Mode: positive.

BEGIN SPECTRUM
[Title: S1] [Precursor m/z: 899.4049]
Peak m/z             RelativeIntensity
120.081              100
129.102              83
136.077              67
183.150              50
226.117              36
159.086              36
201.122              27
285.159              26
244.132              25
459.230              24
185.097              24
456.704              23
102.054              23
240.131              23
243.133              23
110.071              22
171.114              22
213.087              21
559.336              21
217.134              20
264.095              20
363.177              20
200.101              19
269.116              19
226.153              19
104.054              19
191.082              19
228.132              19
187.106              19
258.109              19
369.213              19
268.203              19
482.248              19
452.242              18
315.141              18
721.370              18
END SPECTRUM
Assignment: By mass alone: 120.081 C8H10N+, 102.054 C4H8NO2+. Possible markers: 120.081 (phenylalanine immonium). tR 7.5 min.

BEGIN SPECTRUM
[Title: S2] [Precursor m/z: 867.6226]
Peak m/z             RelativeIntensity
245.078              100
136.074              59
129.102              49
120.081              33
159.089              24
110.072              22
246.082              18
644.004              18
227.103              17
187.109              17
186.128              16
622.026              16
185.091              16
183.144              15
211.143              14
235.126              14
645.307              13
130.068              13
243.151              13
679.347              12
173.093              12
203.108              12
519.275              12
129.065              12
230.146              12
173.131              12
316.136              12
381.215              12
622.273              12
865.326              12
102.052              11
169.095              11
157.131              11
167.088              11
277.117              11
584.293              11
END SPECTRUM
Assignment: By mass alone: 120.081 C8H10N+. Possible markers: 120.081 (phenylalanine immonium). tR 7.5 min.

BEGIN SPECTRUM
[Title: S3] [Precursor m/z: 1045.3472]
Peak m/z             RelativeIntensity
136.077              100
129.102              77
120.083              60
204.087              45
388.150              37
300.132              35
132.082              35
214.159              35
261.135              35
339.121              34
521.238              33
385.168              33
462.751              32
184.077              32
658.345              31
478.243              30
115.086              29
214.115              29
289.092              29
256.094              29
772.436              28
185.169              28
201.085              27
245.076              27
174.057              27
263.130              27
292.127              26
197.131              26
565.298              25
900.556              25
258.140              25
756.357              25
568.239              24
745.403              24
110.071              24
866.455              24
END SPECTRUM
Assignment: By mass alone: 136.077 C8H10NO+, 132.082 C9H10N+, 115.086 C5H11N2O+. Possible markers: 136.077 (tyrosine immonium). tR 7.6 min.

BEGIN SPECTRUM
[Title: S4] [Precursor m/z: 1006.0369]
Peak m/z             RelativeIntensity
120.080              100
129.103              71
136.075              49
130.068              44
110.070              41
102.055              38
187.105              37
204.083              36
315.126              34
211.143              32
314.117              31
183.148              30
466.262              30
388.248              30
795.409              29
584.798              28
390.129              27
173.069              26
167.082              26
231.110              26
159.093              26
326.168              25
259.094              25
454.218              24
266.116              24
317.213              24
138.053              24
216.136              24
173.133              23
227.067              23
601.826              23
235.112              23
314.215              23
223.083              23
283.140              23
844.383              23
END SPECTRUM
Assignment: By mass alone: 173.133 C13H17+, 129.103 C6H13N2O+, 102.055 C4H8NO2+. tR 7.6 min.

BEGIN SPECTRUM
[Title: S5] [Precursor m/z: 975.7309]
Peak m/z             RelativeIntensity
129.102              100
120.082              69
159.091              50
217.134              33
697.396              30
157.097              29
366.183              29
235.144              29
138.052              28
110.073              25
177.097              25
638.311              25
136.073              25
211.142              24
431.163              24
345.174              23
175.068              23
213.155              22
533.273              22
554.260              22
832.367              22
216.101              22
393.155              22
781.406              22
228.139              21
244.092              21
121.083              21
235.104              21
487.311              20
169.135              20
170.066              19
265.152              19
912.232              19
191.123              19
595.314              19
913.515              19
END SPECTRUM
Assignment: By mass alone: 169.135 C9H17N2O+, 120.082 C8H10N+. Possible markers: 120.082 (phenylalanine immonium). tR 7.8 min.

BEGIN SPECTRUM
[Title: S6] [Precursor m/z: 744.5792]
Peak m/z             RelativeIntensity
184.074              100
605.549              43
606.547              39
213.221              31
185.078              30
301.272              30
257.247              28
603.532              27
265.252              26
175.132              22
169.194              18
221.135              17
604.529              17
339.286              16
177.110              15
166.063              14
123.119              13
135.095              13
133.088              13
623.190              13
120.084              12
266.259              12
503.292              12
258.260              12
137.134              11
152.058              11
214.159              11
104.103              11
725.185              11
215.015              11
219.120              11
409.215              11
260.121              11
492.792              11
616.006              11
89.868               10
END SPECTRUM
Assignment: By mass alone: 169.194 C12H25+, 137.134 C10H17+. tR 10.8 min.

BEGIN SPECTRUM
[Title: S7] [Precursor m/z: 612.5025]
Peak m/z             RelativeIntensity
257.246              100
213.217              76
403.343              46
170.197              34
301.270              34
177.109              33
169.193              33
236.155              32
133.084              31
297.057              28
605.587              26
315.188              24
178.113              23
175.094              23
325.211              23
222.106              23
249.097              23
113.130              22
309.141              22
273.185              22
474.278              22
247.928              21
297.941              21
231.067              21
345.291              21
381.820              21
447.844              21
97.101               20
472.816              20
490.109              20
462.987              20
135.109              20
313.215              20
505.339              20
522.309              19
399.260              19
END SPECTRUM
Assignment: Tentative composition C32H70NO9+. The call may need more than this one scan. Some main peaks are unassigned, so the spectrum may be mixed. tR 11.1 min.

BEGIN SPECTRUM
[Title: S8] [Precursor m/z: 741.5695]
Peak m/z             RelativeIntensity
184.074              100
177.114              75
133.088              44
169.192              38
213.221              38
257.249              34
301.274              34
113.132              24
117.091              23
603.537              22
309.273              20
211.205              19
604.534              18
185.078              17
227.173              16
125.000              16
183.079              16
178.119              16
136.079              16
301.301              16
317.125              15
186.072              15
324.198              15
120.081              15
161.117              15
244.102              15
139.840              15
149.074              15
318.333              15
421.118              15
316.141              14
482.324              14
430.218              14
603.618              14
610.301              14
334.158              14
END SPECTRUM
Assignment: By mass alone: 120.081 C8H10N+, 113.132 C8H17+. Possible markers: 120.081 (phenylalanine immonium). tR 11.2 min.

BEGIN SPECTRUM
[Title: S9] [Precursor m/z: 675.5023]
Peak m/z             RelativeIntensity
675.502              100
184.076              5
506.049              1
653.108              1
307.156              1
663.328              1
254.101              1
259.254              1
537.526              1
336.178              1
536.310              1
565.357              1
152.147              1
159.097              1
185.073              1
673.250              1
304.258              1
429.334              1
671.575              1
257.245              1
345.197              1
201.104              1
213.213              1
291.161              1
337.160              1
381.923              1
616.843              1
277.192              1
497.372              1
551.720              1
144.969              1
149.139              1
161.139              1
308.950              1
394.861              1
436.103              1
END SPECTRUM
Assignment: By mass alone: 161.139 C6H17N4O+, 149.139 C5H17N4O+. tR 11.4 min.

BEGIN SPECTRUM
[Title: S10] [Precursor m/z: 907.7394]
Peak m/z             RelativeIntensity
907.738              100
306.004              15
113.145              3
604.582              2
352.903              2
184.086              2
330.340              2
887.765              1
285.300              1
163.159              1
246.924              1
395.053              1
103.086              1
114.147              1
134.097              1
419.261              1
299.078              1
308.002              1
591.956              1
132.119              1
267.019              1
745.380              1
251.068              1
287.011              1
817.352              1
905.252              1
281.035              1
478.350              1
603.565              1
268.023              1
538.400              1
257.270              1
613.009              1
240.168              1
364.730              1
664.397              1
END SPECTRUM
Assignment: By mass alone: 134.097 C9H12N+, 103.086 C4H11N2O+. tR 12.5 min.

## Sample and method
Species: Homo sapiens
Acquired on: maXis
Sample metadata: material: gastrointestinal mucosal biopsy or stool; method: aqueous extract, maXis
Title: Human dataset
